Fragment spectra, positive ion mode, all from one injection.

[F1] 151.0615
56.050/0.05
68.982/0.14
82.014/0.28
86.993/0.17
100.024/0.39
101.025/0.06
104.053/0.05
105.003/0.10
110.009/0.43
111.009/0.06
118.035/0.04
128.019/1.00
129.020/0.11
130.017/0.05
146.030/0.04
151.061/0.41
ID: Ion formula C5H12NO2S+; adduct and structure open. The selected precursor is its M+1 isotope peak. tR 0.5 min.

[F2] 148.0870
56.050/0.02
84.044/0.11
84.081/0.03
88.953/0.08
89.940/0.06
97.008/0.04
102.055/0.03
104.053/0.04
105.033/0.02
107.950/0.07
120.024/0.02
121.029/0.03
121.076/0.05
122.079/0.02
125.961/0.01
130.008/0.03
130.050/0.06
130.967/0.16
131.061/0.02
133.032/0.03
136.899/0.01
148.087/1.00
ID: Mass differences fit NH3 to 131.061, HCN to 121.076. Small ions: 131.061 C8H7N2+, 121.076 C7H9N2+, 84.081 C5H10N+. Formula: undetermined. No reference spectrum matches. tR 0.7 min.

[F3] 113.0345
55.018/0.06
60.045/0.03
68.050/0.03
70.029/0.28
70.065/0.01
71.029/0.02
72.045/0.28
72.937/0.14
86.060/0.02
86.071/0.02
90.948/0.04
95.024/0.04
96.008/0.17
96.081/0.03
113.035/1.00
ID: [M+H]+ of C4H4N2O2, probably Uracil, O=c1cc[nH]c(=O)[nH]1. tR 0.3 min.
Structure candidates for C4H4N2O2 [M+H]+, most likely first: Uracil, O=c1cc[nH]c(=O)[nH]1 (0.73) | other (0.27)
Peaks: m/z 113.035 precursor | m/z 96.008 C4H2NO2+ (loss of NH3) | m/z 95.024 C4H3N2O+ (loss of H2O) | m/z 70.029 C3H4NO+ (loss of HNCO) | m/z 55.018 C3H3O+ (loss of CH2N2O)

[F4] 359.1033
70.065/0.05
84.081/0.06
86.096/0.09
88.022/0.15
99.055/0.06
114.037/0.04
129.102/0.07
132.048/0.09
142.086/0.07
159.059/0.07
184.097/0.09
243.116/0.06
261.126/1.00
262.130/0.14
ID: [M+H]+ of C11H23N2O7PS, probably Phosphopantetheine, CC(C)(COP(=O)(O)O)C(O)C(=O)NCCC(=O)NCCS. tR 0.6 min.
Structure candidates for C11H23N2O7PS [M+H]+, most likely first: Phosphopantetheine, CC(C)(COP(=O)(O)O)C(O)C(=O)NCCC(=O)NCCS (0.77) | other (0.23)
Peaks: m/z 261.126 C11H21N2O3S+ from *CC(C)(C)C(O)C(=O)NCCC(=O)NCCS | m/z 184.097 C9H14NO3+ | m/z 159.059 C6H11N2OS+ | m/z 142.086 C7H12NO2+ | m/z 132.048 C5H10NOS+ from *CCC(=O)NCCS | m/z 129.102 C6H13N2O+ | m/z 114.037 C5H8NS+ | m/z 99.055 C4H7N2O+ | m/z 88.022 C3H6NS+ | m/z 86.096 C5H12N+ | m/z 84.081 C5H10N+ | m/z 70.065 C4H8N+

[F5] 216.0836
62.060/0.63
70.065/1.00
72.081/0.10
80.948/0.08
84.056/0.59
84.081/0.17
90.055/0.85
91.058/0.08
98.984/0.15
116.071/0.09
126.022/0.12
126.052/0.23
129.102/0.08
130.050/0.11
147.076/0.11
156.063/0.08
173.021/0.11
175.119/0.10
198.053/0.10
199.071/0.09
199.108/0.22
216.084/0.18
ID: Likely formula C7H15NO5 ([M+Na]+, ion C7H15NNaO5+). Another ion of the same compound would help confirm this. tR 0.2 min.
Peaks: m/z 216.084 precursor | m/z 156.063 C5H11NNaO3+ (loss of C2H4O2) | m/z 130.050 C5H8NO3+ (loss of C2H7NaO2) | m/z 126.052 C4H9NNaO2+ (loss of C3H6O3) | m/z 116.071 C5H10NO2+ | m/z 90.055 C3H8NO2+ | m/z 84.081 C5H10N+ | m/z 72.081 C4H10N+ | m/z 70.065 C4H8N+ | m/z 62.060 C2H8NO+

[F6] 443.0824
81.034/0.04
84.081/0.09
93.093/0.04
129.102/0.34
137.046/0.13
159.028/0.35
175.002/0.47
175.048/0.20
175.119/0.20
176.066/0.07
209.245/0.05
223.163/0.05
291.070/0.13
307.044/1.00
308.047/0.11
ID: Small ions: 129.102 C6H13N2O+, 84.081 C5H10N+. Formula: undetermined. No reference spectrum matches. tR 0.4 min.

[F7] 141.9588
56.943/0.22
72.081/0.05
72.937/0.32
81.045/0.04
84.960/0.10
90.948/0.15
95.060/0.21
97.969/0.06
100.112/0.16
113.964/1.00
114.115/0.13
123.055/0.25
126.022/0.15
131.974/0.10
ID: Probably not a sample metabolite as such: iron adduct ion, FeC3H4NO2+. tR 0.3 min.

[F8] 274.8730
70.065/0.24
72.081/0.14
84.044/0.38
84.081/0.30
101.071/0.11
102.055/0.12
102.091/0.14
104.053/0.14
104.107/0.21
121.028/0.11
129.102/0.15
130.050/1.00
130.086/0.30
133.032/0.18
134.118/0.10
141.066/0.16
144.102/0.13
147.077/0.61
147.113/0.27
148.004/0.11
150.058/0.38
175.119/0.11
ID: Small ions: 72.081 C4H10N+, 70.065 C4H8N+. Formula: undetermined. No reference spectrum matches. tR 0.2 min.

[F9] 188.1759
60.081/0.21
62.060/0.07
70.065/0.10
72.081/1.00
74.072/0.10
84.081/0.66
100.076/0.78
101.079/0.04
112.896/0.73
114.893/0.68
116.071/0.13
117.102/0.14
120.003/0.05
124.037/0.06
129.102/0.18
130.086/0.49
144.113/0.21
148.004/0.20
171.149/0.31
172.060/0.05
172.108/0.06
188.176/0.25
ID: Likely formula C9H21N3O ([M+H]+, ion C9H22N3O+). A better scan would help confirm this. tR 0.2 min.
Structure candidates for C9H21N3O [M+H]+, most likely first: N1-Acetylspermidine, CC(=O)NCCCNCCCCN (0.32) | N8-Acetylspermidine, CC(=O)NCCCCNCCCN (0.04) | other (0.64)
Peaks: m/z 188.176 precursor | m/z 171.149 C9H19N2O+ (loss of NH3) | m/z 144.113 C6H14N3O+ (loss of C3H8) | m/z 129.102 C6H13N2O+ (loss of C3H9N) | m/z 117.102 C5H13N2O+ (loss of C4H9N) | m/z 100.076 C5H10NO+ (loss of C4H12N2) | m/z 84.081 C5H10N+ | m/z 72.081 C4H10N+ | m/z 70.065 C4H8N+ | m/z 62.060 C2H8NO+ | m/z 60.081 C3H10N+

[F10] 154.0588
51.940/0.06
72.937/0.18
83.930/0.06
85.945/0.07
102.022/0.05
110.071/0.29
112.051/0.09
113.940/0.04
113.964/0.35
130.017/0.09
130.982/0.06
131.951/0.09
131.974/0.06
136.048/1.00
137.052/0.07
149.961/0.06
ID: [M+Na]+ of C4H9N3O2, probably Creatine, CN(CC(=O)O)C(=N)N. Another ion of the same compound would help confirm this. tR 0.5 min.
Peaks: m/z 136.048 C4H7N3NaO+ (loss of H2O) | m/z 112.051 C4H6N3O+ (loss of H3NaO)

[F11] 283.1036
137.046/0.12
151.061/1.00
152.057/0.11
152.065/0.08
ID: Likely formula C11H14N4O5 ([M+H]+, ion C11H15N4O5+). tR 0.5 min.
Structure candidates for C11H14N4O5 [M+H]+, most likely first: 6-O-methylinosine, COc1ncnc2c1ncn2C1OC(CO)C(O)C1O (0.07) | 1-Methylinosine, Cn1cnc2c(ncn2C2OC(CO)C(O)C2O)c1=O (0.06) | other (0.87)
Peaks: m/z 151.061 C6H7N4O+ | m/z 137.046 C5H5N4O+

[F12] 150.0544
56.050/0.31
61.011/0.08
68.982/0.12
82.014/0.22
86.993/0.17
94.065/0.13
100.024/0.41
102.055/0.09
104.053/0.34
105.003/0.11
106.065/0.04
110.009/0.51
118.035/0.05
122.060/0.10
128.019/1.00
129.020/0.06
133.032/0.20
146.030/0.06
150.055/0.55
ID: Mass differences fit CO to 122.060. Small ions: 122.060 C7H8NO+, 102.055 C4H8NO2+, 94.065 C6H8N+, 56.050 C3H6N+. Formula: undetermined. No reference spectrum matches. tR 0.4 min.

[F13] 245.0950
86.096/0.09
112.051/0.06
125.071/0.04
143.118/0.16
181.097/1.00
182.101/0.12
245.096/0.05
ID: [M+H]+ of C10H16N2O3S; a weak lead is Cyclo(L-Pro-OMet), C[S+]([O-])CCC1NC(=O)C2CCCN2C1=O or something close to it. tR 0.5 min.
Structure candidates for C10H16N2O3S [M+H]+, most likely first: Cyclo(L-Pro-OMet), C[S+]([O-])CCC1NC(=O)C2CCCN2C1=O (0.50) | other (0.50)
Peaks: m/z 245.096 precursor | m/z 181.097 C9H13N2O2+ (loss of CH4OS) | m/z 143.118 C7H15N2O+ | m/z 125.071 C6H9N2O+ | m/z 86.096 C5H12N+

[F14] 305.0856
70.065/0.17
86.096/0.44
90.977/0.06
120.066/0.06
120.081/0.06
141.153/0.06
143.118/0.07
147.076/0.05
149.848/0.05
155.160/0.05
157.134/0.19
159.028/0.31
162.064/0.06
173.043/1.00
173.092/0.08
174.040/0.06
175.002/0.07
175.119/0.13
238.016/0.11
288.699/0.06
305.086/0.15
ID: Likely formula C11H14N4O5 ([M+Na]+, ion C11H14N4NaO5+). tR 0.5 min.
Structure candidates for C11H14N4O5 [M+Na]+, most likely first: 1-Methylinosine, Cn1cnc2c(ncn2C2OC(CO)C(O)C2O)c1=O (0.11) | 6-O-methylinosine, COc1ncnc2c1ncn2C1OC(CO)C(O)C1O (0.05) | other (0.84)
Peaks: m/z 305.086 precursor | m/z 174.040 C6H8NO5+ | m/z 173.092 C7H13N2O3+ | m/z 173.043 C6H6N4NaO+ | m/z 162.064 C6H9N3NaO+ | m/z 159.028 C5H4N4NaO+ | m/z 147.076 C5H11N2O3+ | m/z 120.081 C8H10N+ | m/z 120.066 C4H10NO3+ | m/z 86.096 C5H12N+ | m/z 70.065 C4H8N+

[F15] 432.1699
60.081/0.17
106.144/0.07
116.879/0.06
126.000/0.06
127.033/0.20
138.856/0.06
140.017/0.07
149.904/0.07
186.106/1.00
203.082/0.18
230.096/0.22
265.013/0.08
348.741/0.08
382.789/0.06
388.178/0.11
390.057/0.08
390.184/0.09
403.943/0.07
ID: Small ions: 60.081 C3H10N+. Formula: undetermined. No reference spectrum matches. tR 0.7 min.

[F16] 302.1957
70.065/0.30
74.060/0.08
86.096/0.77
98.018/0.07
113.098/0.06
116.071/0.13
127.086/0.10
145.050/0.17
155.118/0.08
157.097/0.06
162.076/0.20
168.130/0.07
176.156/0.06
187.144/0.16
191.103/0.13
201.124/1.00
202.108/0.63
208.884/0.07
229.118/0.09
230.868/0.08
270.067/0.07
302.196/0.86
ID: Ion formula C15H28NO5+; adduct and structure open. A better scan would help confirm this. tR 0.6 min.
Peaks: m/z 302.196 precursor | m/z 202.108 C9H16NO4+ | m/z 162.076 C6H12NO4+ | m/z 145.050 C6H9O4+ | m/z 116.071 C5H10NO2+ | m/z 86.096 C5H12N+ | m/z 74.060 C3H8NO+ | m/z 70.065 C4H8N+

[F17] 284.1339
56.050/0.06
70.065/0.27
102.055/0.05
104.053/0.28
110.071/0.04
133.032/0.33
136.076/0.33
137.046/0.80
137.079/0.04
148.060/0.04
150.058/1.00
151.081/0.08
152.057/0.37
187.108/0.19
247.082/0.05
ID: Small ions: 137.046 C5H5N4O+, 70.065 C4H8N+, 56.050 C3H6N+. Formula: undetermined. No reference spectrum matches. tR 0.3 min.

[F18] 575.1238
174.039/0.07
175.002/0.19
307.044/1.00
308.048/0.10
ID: Best ion formula, uncertain: C20H24KN8O10+. Another ion of the same compound would help confirm this. tR 0.4 min.

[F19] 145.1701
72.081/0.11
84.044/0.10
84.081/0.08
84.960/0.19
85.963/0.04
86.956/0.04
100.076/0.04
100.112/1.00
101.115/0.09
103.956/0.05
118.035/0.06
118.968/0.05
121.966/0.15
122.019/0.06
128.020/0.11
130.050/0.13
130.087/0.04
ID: Likely formula C8H20N2 ([M+H]+, ion C8H21N2+). A better scan would help confirm this. tR 0.6 min.
Peaks: m/z 100.112 C6H14N+ (loss of C2H7N) | m/z 72.081 C4H10N+ (loss of C4H11N)

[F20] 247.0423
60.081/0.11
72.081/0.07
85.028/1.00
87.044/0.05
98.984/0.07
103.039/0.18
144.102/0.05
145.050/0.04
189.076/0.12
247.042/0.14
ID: Best ion formula, uncertain: C7H12NaO8+. The call may need more than this one scan. tR 0.3 min.
Structure candidates for C7H12O8 [M+Na]+, most likely first: 2,3-dihydroxy-3-(3,4,5-trihydroxyoxolan-2-yl)propanoic acid, O=C(O)C(O)C(O)C1OC(O)C(O)C1O (0.05) | O=C(O)C1OC(O)(CO)C(O)C(O)C1O (0.03) | 3,4,5,6,7-pentahydroxy-2-oxoheptanoic acid, O=C(O)C(=O)C(O)C(O)C(O)C(O)CO (0.03) | other (0.89)
Peaks: m/z 247.042 precursor | m/z 145.050 C6H9O4+ | m/z 103.039 C4H7O3+ | m/z 87.044 C4H7O2+ | m/z 85.028 C4H5O2+

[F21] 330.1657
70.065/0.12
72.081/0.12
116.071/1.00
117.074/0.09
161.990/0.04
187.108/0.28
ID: [M+H]+ of C14H23N3O6; a weak lead is Asp-Val-Pro, CC(C)C(NC(=O)C(N)CC(=O)O)C(=O)N1CCCC1C(=O)O or something close to it. tR 0.7 min.
Structure candidates for C14H23N3O6 [M+H]+, most likely first: Asp-Val-Pro, CC(C)C(NC(=O)C(N)CC(=O)O)C(=O)N1CCCC1C(=O)O (0.67) | other (0.33)
Peaks: m/z 187.108 C8H15N2O3+ | m/z 116.071 C5H10NO2+ | m/z 72.081 C4H10N+ | m/z 70.065 C4H8N+

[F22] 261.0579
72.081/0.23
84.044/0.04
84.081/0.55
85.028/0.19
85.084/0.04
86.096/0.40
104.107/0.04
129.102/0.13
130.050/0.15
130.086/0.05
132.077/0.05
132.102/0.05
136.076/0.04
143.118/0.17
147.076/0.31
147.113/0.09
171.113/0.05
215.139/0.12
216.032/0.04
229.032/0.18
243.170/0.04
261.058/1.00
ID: Mass differences fit CH4O to 229.032. Small ions: 130.050 C5H8NO3+, 85.028 C4H5O2+, 84.044 C4H6NO+. Formula: undetermined. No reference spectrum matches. tR 0.3 min.

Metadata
Sample origin: Mus sp.
Instrument: Q Exactive
Material: small intestine lumen contents
Study: Mice GI lumen contents
Tags: Metabolomics, Mice, Mice GI contents
Accession: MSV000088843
